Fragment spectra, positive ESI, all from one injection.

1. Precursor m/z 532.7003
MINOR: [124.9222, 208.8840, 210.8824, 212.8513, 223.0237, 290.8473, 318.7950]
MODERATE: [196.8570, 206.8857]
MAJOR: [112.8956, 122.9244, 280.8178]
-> Reads as inorganic or metal-containing ion. Confidence 0.80. Retention 88 s.

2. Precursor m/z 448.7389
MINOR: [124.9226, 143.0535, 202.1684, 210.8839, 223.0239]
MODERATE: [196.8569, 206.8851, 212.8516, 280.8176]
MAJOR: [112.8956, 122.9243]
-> Reads as inorganic or metal-containing ion. Confidence 0.80. Retention 89 s.

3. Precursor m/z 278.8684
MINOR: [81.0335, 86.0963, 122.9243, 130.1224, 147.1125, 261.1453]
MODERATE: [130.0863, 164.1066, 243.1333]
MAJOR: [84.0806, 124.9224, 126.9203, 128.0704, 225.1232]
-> Unknown. Retention 89 s.

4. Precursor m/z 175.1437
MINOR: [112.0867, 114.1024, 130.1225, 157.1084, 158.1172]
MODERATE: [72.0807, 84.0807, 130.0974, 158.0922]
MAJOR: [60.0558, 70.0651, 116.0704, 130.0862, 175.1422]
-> The ion is C8H19N2O2+. Class: Carboxylic acids and derivatives. A better scan would help confirm this. Confidence 0.98. Retention 90 s.
Peaks: 70.0651 = C4H8N+ loss of C4H11NO2 | 72.0807 = C4H10N+ loss of C4H9NO2 | 84.0807 = C5H10N+ loss of C3H9NO2 | 116.0704 = C5H10NO2+ loss of C3H9N | 130.0862 = C6H12NO2+ loss of C2H7N | 130.1225 = C7H16NO+ loss of CH3NO | 158.1172 = C8H16NO2+ loss of NH3 | 175.1422 = C8H19N2O2+ precursor

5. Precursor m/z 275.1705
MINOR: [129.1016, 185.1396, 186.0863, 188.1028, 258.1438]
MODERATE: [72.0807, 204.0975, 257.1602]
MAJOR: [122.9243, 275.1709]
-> Losses from the precursor: H2O to 257.1602. By mass alone: 72.0807 C4H10N+. Retention 90 s.

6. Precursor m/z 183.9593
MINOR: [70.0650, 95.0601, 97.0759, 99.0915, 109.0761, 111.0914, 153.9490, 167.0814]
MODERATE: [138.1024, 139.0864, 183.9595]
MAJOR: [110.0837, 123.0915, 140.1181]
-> Unassigned. Retention 90 s.

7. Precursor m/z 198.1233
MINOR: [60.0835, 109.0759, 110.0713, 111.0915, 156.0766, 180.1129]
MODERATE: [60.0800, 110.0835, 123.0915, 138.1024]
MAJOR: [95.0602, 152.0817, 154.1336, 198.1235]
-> The ion is C9H16N3O2+. Class: Carboxylic acids and derivatives. A better scan would help confirm this. Confidence 0.98. Retention 91 s.
Peaks: 60.0800 = C3H10N+ loss of C6H6N2O2 | 95.0602 = C5H7N2+ loss of C4H9NO2 | 109.0759 = C6H9N2+ loss of C3H7NO2 | 110.0713 = C5H8N3+ loss of C4H8O2 | 111.0915 = C6H11N2+ loss of C3H5NO2 | 123.0915 = C7H11N2+ loss of C2H5NO2 | 138.1024 = C7H12N3+ loss of C2H4O2 | 152.0817 = C7H10N3O+ loss of C2H6O | 154.1336 = C8H16N3+ loss of CO2 | 156.0766 = C6H10N3O2+ loss of C3H6 | 198.1235 = C9H16N3O2+ precursor

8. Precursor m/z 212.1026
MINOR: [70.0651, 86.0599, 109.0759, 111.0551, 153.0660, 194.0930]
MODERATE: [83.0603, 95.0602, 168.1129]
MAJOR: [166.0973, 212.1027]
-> Tentatively 3-(1H-imidazol-5-yl)-2-(2-oxopropylamino)propanoic acid, CC(=O)CNC(Cc1cnc[nH]1)C(=O)O (C9H13N3O3, [M+H]+). Class: Carboxylic acids and derivatives. Confidence 0.53. Retention 92 s.
Peaks: 83.0603 = C4H7N2+ loss of C5H7NO3 | 95.0602 = C5H7N2+ loss of C4H7NO3 | 109.0759 = C6H9N2+ loss of C3H5NO3 | 111.0551 = C5H7N2O+ loss of C4H7NO2 | 166.0973 = C8H12N3O+ loss of CH2O2 | 168.1129 = C8H14N3O+ loss of CO2 | 212.1027 = C9H14N3O3+ precursor
Possible structures for C9H13N3O3 [M+H]+ (probability): 3-(1H-imidazol-5-yl)-2-(2-oxopropylamino)propanoic acid, CC(=O)CNC(Cc1cnc[nH]1)C(=O)O: 0.53 | not listed: 0.47

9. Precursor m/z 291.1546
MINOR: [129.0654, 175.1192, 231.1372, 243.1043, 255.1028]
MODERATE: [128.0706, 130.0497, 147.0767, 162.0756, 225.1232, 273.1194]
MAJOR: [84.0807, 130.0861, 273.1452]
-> Losses from the precursor: H2O to 273.1452. By mass alone: 162.0756 C6H12NO4+, 147.0767 C5H11N2O3+, 130.0861 C6H12NO2+, 130.0497 C5H8NO3+, 129.0654 C5H9N2O2+, 128.0706 C6H10NO2+, 84.0807 C5H10N+. Retention 94 s.

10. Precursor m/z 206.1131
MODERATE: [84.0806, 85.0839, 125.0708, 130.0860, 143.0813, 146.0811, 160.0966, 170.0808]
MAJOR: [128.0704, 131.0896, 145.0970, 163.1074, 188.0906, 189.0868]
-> Ion C7H16N3O4+, likely [M+H]+ of C7H15N3O4; structure open. Class: Carboxylic acids and derivatives. Confidence 0.85. Retention 95 s.
Peaks: 84.0806 = C5H10N+ loss of C2H6N2O4 | 125.0708 = C6H9N2O+ loss of CH7NO3 | 128.0704 = C6H10NO2+ loss of CH6N2O2 | 130.0860 = C6H12NO2+ loss of CH4N2O2 | 143.0813 = C6H11N2O2+ loss of CH5NO2 | 145.0970 = C6H13N2O2+ loss of CH3NO2 | 146.0811 = C6H12NO3+ loss of CH4N2O | 163.1074 = C6H15N2O3+ loss of HNCO | 189.0868 = C7H13N2O4+ loss of NH3

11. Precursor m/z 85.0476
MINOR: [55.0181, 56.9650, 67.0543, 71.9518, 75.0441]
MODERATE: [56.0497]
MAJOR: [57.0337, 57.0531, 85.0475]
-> Losses from the precursor: CO to 57.0531. Retention 96 s.

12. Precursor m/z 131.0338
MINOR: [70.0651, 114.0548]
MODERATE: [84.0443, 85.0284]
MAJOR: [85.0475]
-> Ion C5H7O4+, likely [M+H]+ of C5H6O4; structure open. Much of the strong signal is not assigned to this ion. Retention 98 s.

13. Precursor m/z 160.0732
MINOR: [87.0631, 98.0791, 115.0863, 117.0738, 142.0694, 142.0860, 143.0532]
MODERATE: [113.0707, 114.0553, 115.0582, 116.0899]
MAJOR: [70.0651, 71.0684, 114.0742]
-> By mass alone: 113.0707 C5H9N2O+, 70.0651 C4H8N+. Retention 100 s.

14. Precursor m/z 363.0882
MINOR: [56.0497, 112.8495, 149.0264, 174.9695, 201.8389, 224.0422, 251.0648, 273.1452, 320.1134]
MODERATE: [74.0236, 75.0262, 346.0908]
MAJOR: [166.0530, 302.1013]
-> Tentatively methionine sulfone, CS(=O)(=O)CCC(N)C(=O)O (C5H11NO4S, [2M+H]+). Another ion of the same compound would help confirm this. Confidence 0.67. Retention 100 s.
Peaks: 56.0497 = C3H6N+ | 74.0236 = C2H4NO2+ | 75.0262 = C3H7S+ | 149.0264 = C5H9O3S+ | 166.0530 = C5H12NO3S+ loss of C5H11NO5S | 174.9695 = C5H3O5S+ loss of C5H20N2O3S

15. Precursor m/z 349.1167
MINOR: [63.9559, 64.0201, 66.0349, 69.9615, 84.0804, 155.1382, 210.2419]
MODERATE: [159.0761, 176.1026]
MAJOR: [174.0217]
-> By mass alone: 159.0761 C6H11N2O3+, 84.0804 C5H10N+. Ranked ion formulas (unconfirmed): C12H21N4O6S+ 0.31. Retention 104 s.

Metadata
Source: Homo sapiens
Sample: treatment: omnivore diet; method: LC-MS/MS positive, data-dependent MS2 setting IE2; material: stool; extract: wet
Title: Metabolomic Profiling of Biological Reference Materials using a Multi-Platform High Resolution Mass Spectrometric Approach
